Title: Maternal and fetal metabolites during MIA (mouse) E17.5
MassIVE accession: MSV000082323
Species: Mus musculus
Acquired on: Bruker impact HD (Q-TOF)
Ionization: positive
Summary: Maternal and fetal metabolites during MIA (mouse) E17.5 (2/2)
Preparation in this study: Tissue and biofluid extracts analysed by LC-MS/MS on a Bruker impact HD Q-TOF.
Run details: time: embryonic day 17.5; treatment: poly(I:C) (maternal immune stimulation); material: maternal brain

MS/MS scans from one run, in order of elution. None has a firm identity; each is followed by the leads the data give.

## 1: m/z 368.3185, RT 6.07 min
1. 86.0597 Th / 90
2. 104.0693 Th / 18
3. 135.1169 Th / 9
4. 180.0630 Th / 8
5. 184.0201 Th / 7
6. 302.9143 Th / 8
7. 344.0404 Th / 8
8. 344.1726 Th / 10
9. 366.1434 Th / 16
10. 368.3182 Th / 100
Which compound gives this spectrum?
Ion C22H42NO3+, likely [M+H]+ of C22H41NO3; structure open. This scan alone may not settle the call.
Peak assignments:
- 86.0597 = C4H8NO+
- 135.1169 = C10H15+
- 368.3182 = C22H42NO3+ (precursor)

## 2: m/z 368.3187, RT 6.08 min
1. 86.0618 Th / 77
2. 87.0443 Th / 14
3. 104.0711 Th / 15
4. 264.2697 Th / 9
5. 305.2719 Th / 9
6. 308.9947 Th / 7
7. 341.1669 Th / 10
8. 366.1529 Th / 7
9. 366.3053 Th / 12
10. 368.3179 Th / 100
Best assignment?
Ion formula probably C22H42NO3+.

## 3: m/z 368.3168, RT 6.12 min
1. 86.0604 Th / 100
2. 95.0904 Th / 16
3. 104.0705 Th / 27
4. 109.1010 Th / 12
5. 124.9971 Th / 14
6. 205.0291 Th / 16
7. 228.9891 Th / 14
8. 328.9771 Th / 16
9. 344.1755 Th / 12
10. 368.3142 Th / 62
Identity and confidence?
A weak lead: FA 18:1 amide of gamma-aminobutyric acid, C22H41NO3, [M+H]+.
Peak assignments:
- 86.0604 = C4H8NO+
- 104.0705 = C4H10NO2+
- 109.1010 = C8H13+
- 368.3142 = C22H42NO3+ (precursor)

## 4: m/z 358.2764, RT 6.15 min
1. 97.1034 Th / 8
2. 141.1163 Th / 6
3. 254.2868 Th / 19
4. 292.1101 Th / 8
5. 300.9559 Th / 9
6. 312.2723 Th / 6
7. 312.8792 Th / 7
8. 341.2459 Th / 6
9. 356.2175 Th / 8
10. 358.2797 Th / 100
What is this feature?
Precursor loses CH2O2 to 312.2723. No formula scored well. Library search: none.

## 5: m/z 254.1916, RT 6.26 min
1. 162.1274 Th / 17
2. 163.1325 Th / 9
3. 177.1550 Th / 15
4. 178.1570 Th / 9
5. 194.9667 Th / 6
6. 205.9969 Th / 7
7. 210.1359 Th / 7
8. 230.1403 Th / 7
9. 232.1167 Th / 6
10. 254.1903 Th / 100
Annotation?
Fragments with one fitting formula: 162.1274 C11H16N+. No formula scored well. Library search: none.

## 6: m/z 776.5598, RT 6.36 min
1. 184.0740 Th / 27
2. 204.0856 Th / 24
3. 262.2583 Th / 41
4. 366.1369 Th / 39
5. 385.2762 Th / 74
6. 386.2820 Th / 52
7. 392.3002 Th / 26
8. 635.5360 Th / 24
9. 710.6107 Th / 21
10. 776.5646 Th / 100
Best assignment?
Ion formula C45H79NO7P+; adduct and structure open.

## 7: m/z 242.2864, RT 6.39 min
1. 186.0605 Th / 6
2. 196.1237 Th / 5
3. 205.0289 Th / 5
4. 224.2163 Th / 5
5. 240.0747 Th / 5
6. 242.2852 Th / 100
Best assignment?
Ion formula probably C16H36N+. This scan alone may not settle the call.

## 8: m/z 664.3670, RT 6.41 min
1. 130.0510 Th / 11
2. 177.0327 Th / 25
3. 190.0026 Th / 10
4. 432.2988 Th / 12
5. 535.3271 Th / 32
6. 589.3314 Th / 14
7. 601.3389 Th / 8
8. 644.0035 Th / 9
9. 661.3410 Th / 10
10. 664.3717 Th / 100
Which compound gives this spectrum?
Precursor loses C5H7NO3 to 535.3271. Fragments with one fitting formula: 130.0510 C5H8NO3+. No formula scored well. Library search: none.

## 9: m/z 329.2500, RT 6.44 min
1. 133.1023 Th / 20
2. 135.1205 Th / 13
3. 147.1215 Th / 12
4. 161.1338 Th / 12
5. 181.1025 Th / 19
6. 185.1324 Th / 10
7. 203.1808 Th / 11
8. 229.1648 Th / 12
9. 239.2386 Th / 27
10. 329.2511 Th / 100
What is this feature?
Ranked ion formulas (unconfirmed): C22H33O2+ (score 0.65, explains 51%). Top candidate: [M+H]+ of C22H32O2. Assuming C22H33O2+: main product ions: 203.1808 C15H23+, 185.1324 C14H17+, 161.1338 C12H17+, 133.1023 C10H13+. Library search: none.

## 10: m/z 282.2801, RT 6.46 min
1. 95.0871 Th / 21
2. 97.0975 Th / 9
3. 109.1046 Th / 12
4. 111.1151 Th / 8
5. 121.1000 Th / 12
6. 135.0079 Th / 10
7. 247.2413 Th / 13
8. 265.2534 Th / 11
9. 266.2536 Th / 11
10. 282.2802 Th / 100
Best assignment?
Ion formula probably C18H36NO+.

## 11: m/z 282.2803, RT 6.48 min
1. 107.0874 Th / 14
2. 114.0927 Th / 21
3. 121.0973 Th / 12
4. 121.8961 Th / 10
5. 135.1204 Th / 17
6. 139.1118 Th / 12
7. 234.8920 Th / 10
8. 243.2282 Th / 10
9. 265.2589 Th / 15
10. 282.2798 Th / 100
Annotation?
Ion formula C18H36NO+; adduct and structure open.

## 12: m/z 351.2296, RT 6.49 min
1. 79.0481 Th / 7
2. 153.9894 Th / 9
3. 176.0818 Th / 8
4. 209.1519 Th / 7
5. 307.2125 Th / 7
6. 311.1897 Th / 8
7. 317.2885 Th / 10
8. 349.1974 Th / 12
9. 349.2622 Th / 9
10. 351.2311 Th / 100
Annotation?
Ion formula C22H32NaO2+; adduct and structure open. Another ion of the same compound would help confirm this.

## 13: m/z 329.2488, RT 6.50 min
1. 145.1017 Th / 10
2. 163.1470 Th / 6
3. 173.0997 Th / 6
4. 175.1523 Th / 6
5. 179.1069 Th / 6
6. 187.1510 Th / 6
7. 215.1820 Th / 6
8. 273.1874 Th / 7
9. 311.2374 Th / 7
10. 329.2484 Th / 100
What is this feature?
Ion formula probably C22H33O2+. This scan alone may not settle the call.

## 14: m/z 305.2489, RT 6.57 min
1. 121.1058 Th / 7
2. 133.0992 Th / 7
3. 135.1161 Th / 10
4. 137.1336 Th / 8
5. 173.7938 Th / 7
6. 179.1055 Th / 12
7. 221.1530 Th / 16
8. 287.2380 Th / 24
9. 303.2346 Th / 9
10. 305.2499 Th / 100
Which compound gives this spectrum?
Ion formula C20H33O2+; adduct and structure open.

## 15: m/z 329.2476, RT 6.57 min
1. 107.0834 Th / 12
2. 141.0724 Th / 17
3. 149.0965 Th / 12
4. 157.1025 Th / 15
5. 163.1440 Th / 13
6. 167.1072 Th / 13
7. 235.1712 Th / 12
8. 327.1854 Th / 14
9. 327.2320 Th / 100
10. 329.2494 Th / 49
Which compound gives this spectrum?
Ion formula probably C22H33O2+.

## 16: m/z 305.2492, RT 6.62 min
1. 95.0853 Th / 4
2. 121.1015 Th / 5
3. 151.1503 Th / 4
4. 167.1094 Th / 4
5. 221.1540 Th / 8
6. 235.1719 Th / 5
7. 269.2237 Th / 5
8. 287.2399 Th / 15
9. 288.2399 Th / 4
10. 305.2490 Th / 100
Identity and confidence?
Ion formula C20H33O2+; adduct and structure open.

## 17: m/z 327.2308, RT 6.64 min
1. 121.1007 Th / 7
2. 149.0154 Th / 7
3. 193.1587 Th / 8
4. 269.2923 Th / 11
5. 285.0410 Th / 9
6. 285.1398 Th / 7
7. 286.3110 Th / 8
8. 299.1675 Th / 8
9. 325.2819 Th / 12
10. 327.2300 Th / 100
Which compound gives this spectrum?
Ion formula C20H32NaO2+; adduct and structure open. Another ion of the same compound would help confirm this.

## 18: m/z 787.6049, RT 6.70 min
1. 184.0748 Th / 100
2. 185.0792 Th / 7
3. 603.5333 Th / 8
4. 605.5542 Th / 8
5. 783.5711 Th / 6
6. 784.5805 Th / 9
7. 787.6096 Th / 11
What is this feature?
Ion formula C44H85NO8P+; adduct and structure open. The selected precursor is its M+1 isotope peak.

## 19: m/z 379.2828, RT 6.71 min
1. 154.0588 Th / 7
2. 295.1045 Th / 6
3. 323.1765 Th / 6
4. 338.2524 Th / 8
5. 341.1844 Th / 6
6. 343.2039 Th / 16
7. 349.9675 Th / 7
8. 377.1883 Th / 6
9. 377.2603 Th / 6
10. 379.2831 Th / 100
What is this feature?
Ion formula C21H40NaO4+; adduct and structure open. Another ion of the same compound would help confirm this.

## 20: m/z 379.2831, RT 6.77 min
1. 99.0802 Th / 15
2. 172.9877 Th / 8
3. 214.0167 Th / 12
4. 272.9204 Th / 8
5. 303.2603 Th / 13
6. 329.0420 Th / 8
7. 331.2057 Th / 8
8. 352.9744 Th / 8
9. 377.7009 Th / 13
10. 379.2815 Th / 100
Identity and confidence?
Ion formula probably C21H40NaO4+. Another ion of the same compound would help confirm this.

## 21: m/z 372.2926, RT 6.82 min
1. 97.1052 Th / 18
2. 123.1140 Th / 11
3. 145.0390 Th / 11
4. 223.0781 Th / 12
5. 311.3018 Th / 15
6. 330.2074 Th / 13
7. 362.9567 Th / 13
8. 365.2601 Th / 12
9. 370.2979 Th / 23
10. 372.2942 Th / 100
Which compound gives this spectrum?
Ion formula probably C21H42NO2S+. This scan alone may not settle the call. Some main peaks are unassigned, so the spectrum may be mixed.

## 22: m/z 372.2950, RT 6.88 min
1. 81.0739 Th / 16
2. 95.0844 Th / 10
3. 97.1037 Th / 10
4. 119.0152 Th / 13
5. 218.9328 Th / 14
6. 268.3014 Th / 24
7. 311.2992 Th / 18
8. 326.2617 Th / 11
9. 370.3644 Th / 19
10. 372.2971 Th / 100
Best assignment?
No formula scored well. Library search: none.

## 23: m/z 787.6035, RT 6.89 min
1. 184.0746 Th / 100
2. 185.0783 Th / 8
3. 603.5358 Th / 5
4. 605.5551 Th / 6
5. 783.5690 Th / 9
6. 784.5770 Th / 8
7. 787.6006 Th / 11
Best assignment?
Ion formula C44H85NO8P+; adduct and structure open. Class: Glycerophospholipids. The selected precursor is its M+1 isotope peak.

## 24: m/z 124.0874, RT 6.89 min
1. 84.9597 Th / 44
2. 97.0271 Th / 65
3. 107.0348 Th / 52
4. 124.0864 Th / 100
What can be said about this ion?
Ion formula probably C6H10N3+.

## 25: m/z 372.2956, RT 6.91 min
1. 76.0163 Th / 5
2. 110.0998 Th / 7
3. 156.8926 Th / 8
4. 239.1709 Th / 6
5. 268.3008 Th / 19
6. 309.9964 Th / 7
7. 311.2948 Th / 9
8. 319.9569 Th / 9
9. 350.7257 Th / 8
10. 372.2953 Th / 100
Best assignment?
Ion formula probably C21H42NO2S+. This scan alone may not settle the call.

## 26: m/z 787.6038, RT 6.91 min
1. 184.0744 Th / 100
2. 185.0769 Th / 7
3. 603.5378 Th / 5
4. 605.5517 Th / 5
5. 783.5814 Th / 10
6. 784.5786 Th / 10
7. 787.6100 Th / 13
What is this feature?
Ion formula probably C44H85NO8P+. The selected precursor is its M+1 isotope peak.

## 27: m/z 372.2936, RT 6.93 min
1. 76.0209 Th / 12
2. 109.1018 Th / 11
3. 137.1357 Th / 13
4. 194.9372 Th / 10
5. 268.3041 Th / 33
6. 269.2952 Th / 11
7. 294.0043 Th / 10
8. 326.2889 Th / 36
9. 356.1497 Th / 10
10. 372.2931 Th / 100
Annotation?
Ion C21H42NO2S+, likely [M+H]+ of C21H41NO2S; structure open.

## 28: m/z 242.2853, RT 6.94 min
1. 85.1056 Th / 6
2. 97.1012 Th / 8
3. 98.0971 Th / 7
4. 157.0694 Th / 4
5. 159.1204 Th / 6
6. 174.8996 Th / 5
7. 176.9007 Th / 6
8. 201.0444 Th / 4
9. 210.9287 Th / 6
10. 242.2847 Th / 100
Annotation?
Ion formula probably C16H36N+.

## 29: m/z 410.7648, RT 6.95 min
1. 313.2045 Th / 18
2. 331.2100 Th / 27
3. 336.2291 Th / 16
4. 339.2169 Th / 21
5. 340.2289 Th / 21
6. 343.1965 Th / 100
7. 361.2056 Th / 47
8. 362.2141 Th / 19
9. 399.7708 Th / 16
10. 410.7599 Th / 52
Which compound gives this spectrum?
No formula scored well. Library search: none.

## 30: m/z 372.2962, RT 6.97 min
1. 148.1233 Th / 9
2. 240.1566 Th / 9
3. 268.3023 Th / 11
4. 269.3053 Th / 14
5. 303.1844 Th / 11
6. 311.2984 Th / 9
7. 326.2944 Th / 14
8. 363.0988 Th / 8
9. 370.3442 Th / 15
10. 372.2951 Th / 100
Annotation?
Ion formula probably C21H42NO2S+. This scan alone may not settle the call.

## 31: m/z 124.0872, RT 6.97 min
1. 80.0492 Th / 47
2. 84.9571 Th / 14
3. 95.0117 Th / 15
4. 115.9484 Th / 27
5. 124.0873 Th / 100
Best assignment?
Ion C6H10N3+, likely [M+H]+ of C6H9N3; structure open.

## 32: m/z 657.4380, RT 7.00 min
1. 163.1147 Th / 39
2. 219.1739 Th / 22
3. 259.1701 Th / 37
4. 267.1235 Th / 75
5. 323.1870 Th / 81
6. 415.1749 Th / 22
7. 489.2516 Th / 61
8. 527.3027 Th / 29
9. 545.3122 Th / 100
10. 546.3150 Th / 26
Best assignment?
Tentatively CC(C)(C)c1cc(CCC(=O)OCC(CO)(CO)COC(=O)CCc2cc(C(C)(C)C)c(O)c(C(C)(C)C)c2)cc(C(C)(C)C)c1O or a related isomer (C39H60O8, [M+H]+).
Peak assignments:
- 219.1739 = C15H23O+
- 259.1701 = C17H23O2+
- 267.1235 = C14H19O5+
- 323.1870 = C18H27O5+
- 415.1749 = C23H27O7+
- 489.2516 = C27H37O8+
- 527.3027 = C31H43O7+
- 545.3122 = C31H45O8+
Structure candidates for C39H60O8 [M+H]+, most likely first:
- CC(C)(C)c1cc(CCC(=O)OCC(CO)(CO)COC(=O)CCc2cc(C(C)(C)C)c(O)c(C(C)(C)C)c2)cc(C(C)(C)C)c1O, p=36%
- CC(C)(C)c1cc(CCC(=O)OCC(C)(COC(=O)CCc2cc(C(C)(C)C)c(O)c(C(C)(C)C)c2)C(O)O)cc(C(C)(C)C)c1O, p=4%
- something else, p=60%

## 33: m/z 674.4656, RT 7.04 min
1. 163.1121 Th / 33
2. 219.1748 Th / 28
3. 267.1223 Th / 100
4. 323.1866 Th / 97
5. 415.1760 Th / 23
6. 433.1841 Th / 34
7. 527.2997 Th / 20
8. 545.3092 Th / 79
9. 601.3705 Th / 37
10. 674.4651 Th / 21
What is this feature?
Likely CC(C)(C)c1cc(CCC(=O)OCC(CO)(CO)COC(=O)CCc2cc(C(C)(C)C)c(O)c(C(C)(C)C)c2)cc(C(C)(C)C)c1O (C39H60O8, [M+NH4]+). Class: Benzene and substituted derivatives.
Peak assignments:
- 163.1121 = C11H15O+
- 219.1748 = C15H23O+ (*Cc1cc(C(C)(C)C)c(O)c(C(C)(C)C)c1)
- 267.1223 = C14H19O5+
- 323.1866 = C18H27O5+
- 433.1841 = C23H29O8+
- 545.3092 = C31H45O8+
- 674.4651 = C39H64NO8+ (precursor)
Structure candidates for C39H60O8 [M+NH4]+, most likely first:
- CC(C)(C)c1cc(CCC(=O)OCC(CO)(CO)COC(=O)CCc2cc(C(C)(C)C)c(O)c(C(C)(C)C)c2)cc(C(C)(C)C)c1O, p=71%
- something else, p=29%

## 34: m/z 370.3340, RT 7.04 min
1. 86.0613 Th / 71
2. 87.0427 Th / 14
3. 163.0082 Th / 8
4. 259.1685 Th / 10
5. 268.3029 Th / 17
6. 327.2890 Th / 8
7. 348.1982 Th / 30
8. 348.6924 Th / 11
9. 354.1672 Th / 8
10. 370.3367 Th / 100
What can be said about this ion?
No formula scored well. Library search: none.
